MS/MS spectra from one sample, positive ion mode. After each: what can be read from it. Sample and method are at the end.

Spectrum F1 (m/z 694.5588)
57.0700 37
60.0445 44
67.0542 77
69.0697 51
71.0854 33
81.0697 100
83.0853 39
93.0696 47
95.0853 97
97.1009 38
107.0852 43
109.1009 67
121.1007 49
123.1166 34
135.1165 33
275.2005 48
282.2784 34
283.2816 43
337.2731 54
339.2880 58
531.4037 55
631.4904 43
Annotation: Tentative formulas, best first: C41H76NO7+, score 0.82. If right, neutral C41H75NO7, [M+H]+. Under C41H76NO7+: assigned ions: 631.4904 C39H67O6+, 339.2880 C21H39O3+, 337.2731 C21H37O3+, 282.2784 C18H36NO+, 275.2005 C18H27O2+, 135.1165 C10H15+, 123.1166 C9H15+, 121.1007 C9H13+, 109.1009 C8H13+, 107.0852 C8H11+, 97.1009 C7H13+, 95.0853 C7H11+, 93.0696 C7H9+, 83.0853 C6H11+, 81.0697 C6H9+, 71.0854 C5H11+, 69.0697 C5H9+, 67.0542 C5H7+, 60.0445 C2H6NO+, 57.0700 C4H9+. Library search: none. tR 9.5 min.

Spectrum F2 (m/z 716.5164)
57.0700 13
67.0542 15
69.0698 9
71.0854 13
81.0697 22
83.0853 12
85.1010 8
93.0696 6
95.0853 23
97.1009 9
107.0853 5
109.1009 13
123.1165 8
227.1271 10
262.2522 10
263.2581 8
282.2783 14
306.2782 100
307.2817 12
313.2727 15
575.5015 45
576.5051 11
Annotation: Low-mass fragments fit 123.1165 C9H15+, 109.1009 C8H13+, 107.0853 C8H11+, 97.1009 C7H13+, 95.0853 C7H11+, 93.0696 C7H9+, 85.1010 C6H13+, 83.0853 C6H11+, 81.0697 C6H9+, 71.0854 C5H11+, 69.0698 C5H9+, 67.0542 C5H7+, 57.0700 C4H9+. No formula scored well. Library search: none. tR 9.5 min.

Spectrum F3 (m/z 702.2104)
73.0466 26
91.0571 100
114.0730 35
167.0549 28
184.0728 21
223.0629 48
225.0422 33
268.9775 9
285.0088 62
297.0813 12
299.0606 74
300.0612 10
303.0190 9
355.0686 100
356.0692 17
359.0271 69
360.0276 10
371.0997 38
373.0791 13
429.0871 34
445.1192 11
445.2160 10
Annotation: Likely siloxane background ion. (p = 0.95). tR 9.6 min.

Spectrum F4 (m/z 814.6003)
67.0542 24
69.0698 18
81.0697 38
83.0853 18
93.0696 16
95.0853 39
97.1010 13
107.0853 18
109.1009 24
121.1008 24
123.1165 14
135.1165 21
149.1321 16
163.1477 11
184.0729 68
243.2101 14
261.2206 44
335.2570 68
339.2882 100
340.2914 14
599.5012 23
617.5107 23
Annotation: Low-mass fragments fit 163.1477 C12H19+, 149.1321 C11H17+, 135.1165 C10H15+, 123.1165 C9H15+, 121.1008 C9H13+, 109.1009 C8H13+, 107.0853 C8H11+, 97.1010 C7H13+, 95.0853 C7H11+, 93.0696 C7H9+, 83.0853 C6H11+, 81.0697 C6H9+, 69.0698 C5H9+, 67.0542 C5H7+. No formula scored well. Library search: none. tR 9.5 min.

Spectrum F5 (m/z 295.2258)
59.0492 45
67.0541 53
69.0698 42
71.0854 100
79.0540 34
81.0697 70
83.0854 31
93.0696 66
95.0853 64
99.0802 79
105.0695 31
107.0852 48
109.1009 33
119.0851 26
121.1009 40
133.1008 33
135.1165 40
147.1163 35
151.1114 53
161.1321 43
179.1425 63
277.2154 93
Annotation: A weak lead: FA 18:3;O, C18H30O3, [M+H]+. (p = 0.54). tR 9.5 min.
Peak assignments: 277.2154 C18H29O2+ (H2O lost) | 179.1425 C12H19O+ | 161.1321 C12H17+ | 151.1114 C10H15O+ | 147.1163 C11H15+ | 135.1165 C10H15+ | 133.1008 C10H13+ | 121.1009 C9H13+ | 119.0851 C9H11+ | 109.1009 C8H13+ | 107.0852 C8H11+ | 105.0695 C8H9+ | 99.0802 C6H11O+ | 95.0853 C7H11+ | 93.0696 C7H9+ | 83.0854 C6H11+ | 81.0697 C6H9+ | 79.0540 C6H7+ | 71.0854 C5H11+ | 69.0698 C5H9+ | 67.0541 C5H7+ | 59.0492 C3H7O+

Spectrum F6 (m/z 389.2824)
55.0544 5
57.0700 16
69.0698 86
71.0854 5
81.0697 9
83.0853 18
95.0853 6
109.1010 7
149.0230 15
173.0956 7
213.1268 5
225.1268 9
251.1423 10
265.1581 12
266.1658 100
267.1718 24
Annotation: Tentative composition C28H37O+. Another ion of the same compound would help confirm this. (p = 0.67). tR 9.6 min.
Peak assignments: 266.1658 C19H22O+• | 265.1581 C19H21O+ | 251.1423 C18H19O+ | 225.1268 C16H17O+ | 213.1268 C15H17O+ | 173.0956 C12H13O+ | 109.1010 C8H13+ | 95.0853 C7H11+ | 83.0853 C6H11+ | 81.0697 C6H9+ | 71.0854 C5H11+ | 69.0698 C5H9+ | 57.0700 C4H9+ | 55.0544 C4H7+

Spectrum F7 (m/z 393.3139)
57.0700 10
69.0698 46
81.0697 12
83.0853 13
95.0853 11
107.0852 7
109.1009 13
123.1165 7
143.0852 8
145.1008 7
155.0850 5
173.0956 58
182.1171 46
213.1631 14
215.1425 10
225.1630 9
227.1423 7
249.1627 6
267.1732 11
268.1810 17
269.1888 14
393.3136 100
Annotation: Composition C28H41O+; not identified further. A better scan would help confirm this. (p = 0.94). tR 9.5 min.
Peak assignments: 393.3136 C28H41O+ precursor | 269.1888 C19H25O+ | 268.1810 C19H24O+• | 267.1732 C19H23O+ | 249.1627 C19H21+ | 227.1423 C16H19O+ | 225.1630 C17H21+ | 215.1425 C15H19O+ | 213.1631 C16H21+ | 173.0956 C12H13O+ | 155.0850 C12H11+ | 145.1008 C11H13+ | 143.0852 C11H11+ | 123.1165 C9H15+ | 109.1009 C8H13+ | 107.0852 C8H11+ | 95.0853 C7H11+ | 83.0853 C6H11+ | 81.0697 C6H9+ | 69.0698 C5H9+ | 57.0700 C4H9+

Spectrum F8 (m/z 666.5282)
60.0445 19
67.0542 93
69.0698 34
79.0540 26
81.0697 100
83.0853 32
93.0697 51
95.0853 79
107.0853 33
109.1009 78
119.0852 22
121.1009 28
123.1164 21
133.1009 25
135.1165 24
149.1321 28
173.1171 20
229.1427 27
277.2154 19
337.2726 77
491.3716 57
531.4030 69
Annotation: Tentative formulas, best first: C39H72NO7+, score 0.90. Under C39H72NO7+: fragments: 491.3716 C30H51O5+, 337.2726 C21H37O3+, 277.2154 C18H29O2+, 229.1427 C12H21O4+, 173.1171 C9H17O3+, 149.1321 C11H17+, 135.1165 C10H15+, 133.1009 C10H13+, 123.1164 C9H15+, 121.1009 C9H13+, 119.0852 C9H11+, 109.1009 C8H13+, 107.0853 C8H11+, 95.0853 C7H11+, 93.0697 C7H9+, 83.0853 C6H11+, 81.0697 C6H9+, 79.0540 C6H7+, 69.0698 C5H9+, 67.0542 C5H7+, 60.0445 C2H6NO+. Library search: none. tR 9.6 min.

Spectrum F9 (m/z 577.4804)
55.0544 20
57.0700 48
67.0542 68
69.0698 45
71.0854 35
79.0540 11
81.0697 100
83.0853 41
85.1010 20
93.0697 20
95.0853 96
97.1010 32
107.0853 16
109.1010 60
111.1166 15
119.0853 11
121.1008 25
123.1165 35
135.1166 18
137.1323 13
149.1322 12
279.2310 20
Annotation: Tentative composition C36H65O5+. Likely class: Glycerolipids. A better scan would help confirm this. (p = 0.90). tR 9.6 min.
Peak assignments: 279.2310 C18H31O2+ | 149.1322 C11H17+ | 137.1323 C10H17+ | 135.1166 C10H15+ | 123.1165 C9H15+ | 121.1008 C9H13+ | 119.0853 C9H11+ | 111.1166 C8H15+ | 109.1010 C8H13+ | 107.0853 C8H11+ | 97.1010 C7H13+ | 95.0853 C7H11+ | 93.0697 C7H9+ | 85.1010 C6H13+ | 83.0853 C6H11+ | 81.0697 C6H9+ | 79.0540 C6H7+ | 71.0854 C5H11+ | 69.0698 C5H9+ | 67.0542 C5H7+ | 57.0700 C4H9+ | 55.0544 C4H7+

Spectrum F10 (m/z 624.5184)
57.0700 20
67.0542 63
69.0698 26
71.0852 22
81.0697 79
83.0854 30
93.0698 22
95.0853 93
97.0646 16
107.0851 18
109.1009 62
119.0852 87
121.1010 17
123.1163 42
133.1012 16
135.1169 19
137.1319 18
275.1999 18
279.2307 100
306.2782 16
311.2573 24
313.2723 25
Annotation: Tentative formulas, best first: C37H70NO6+, score 0.88. Under C37H70NO6+: fragments: 313.2723 C19H37O3+, 311.2573 C19H35O3+, 306.2782 C20H36NO+, 279.2307 C18H31O2+, 275.1999 C18H27O2+, 137.1319 C10H17+, 135.1169 C10H15+, 133.1012 C10H13+, 123.1163 C9H15+, 121.1010 C9H13+, 119.0852 C9H11+, 109.1009 C8H13+, 107.0851 C8H11+, 97.0646 C6H9O+, 95.0853 C7H11+, 93.0698 C7H9+, 83.0854 C6H11+, 81.0697 C6H9+, 71.0852 C5H11+, 69.0698 C5H9+, 67.0542 C5H7+, 57.0700 C4H9+. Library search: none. tR 9.5 min.

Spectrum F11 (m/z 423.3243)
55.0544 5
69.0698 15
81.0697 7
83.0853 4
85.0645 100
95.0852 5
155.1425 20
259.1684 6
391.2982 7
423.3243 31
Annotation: Tentative composition C29H43O2+. (p = 0.72). tR 9.5 min.
Peak assignments: 423.3243 C29H43O2+ precursor | 391.2982 C28H39O+ (CH4O lost) | 259.1684 C17H23O2+ | 155.1425 C10H19O+ | 95.0852 C7H11+ | 85.0645 C5H9O+ | 83.0853 C6H11+ | 81.0697 C6H9+ | 69.0698 C5H9+ | 55.0544 C4H7+

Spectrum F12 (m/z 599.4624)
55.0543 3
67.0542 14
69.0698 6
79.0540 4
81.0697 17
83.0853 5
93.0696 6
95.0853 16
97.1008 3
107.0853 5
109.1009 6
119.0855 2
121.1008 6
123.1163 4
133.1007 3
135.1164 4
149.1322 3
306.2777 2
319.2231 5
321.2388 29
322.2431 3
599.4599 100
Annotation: Tentative composition C36H64NaO5+. tR 9.6 min.
Peak assignments: 599.4599 C36H64NaO5+ precursor | 321.2388 C18H34NaO3+ | 319.2231 C18H32NaO3+ | 149.1322 C11H17+ | 135.1164 C10H15+ | 133.1007 C10H13+ | 123.1163 C9H15+ | 121.1008 C9H13+ | 119.0855 C9H11+ | 109.1009 C8H13+ | 107.0853 C8H11+ | 97.1008 C7H13+ | 95.0853 C7H11+ | 93.0696 C7H9+ | 83.0853 C6H11+ | 81.0697 C6H9+ | 79.0540 C6H7+ | 69.0698 C5H9+ | 67.0542 C5H7+ | 55.0543 C4H7+

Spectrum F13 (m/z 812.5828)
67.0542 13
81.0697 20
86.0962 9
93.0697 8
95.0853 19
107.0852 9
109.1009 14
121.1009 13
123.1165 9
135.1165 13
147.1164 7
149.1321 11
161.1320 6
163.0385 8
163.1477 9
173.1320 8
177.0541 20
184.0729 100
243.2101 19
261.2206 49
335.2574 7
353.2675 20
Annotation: Low-mass fragments fit 173.1320 C13H17+, 163.1477 C12H19+, 161.1320 C12H17+, 149.1321 C11H17+, 147.1164 C11H15+, 135.1165 C10H15+, 123.1165 C9H15+, 121.1009 C9H13+, 109.1009 C8H13+, 107.0852 C8H11+, 95.0853 C7H11+, 93.0697 C7H9+, 86.0962 C5H12N+, 81.0697 C6H9+, 67.0542 C5H7+. No formula scored well. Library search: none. tR 9.6 min.

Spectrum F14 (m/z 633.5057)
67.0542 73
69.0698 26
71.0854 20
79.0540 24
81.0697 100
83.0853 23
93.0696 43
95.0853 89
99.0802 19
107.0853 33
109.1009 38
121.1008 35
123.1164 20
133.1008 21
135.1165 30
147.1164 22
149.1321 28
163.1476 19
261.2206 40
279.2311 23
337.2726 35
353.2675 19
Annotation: Tentative composition C39H69O6+. tR 9.5 min.
Peak assignments: 353.2675 C21H37O4+ | 337.2726 C21H37O3+ | 279.2311 C18H31O2+ | 261.2206 C18H29O+ | 163.1476 C12H19+ | 149.1321 C11H17+ | 147.1164 C11H15+ | 135.1165 C10H15+ | 133.1008 C10H13+ | 123.1164 C9H15+ | 121.1008 C9H13+ | 109.1009 C8H13+ | 107.0853 C8H11+ | 99.0802 C6H11O+ | 95.0853 C7H11+ | 93.0696 C7H9+ | 83.0853 C6H11+ | 81.0697 C6H9+ | 79.0540 C6H7+ | 71.0854 C5H11+ | 69.0698 C5H9+ | 67.0542 C5H7+

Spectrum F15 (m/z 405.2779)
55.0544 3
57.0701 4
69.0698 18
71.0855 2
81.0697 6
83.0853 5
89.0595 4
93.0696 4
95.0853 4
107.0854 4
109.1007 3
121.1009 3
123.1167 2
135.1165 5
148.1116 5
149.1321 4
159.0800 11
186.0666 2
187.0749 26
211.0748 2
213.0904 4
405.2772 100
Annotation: Tentative composition C28H37O2+. (p = 0.63). tR 9.5 min.
Peak assignments: 405.2772 C28H37O2+ precursor | 213.0904 C14H13O2+ | 211.0748 C14H11O2+ | 187.0749 C12H11O2+ | 159.0800 C11H11O+ | 149.1321 C11H17+ | 135.1165 C10H15+ | 123.1167 C9H15+ | 121.1009 C9H13+ | 109.1007 C8H13+ | 107.0854 C8H11+ | 95.0853 C7H11+ | 93.0696 C7H9+ | 83.0853 C6H11+ | 81.0697 C6H9+ | 71.0855 C5H11+ | 69.0698 C5H9+ | 57.0701 C4H9+ | 55.0544 C4H7+

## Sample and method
Organism: Alternaria
Acquired on: Q Exactive
Study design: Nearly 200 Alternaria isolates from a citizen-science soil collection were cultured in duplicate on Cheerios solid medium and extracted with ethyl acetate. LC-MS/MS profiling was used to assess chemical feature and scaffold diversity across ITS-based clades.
Time: 3 weeks
Material: fungal culture extract
Method: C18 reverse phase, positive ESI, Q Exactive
Extract: ethyl acetate
Dataset: Chemical and Genetic Fungal Diversity
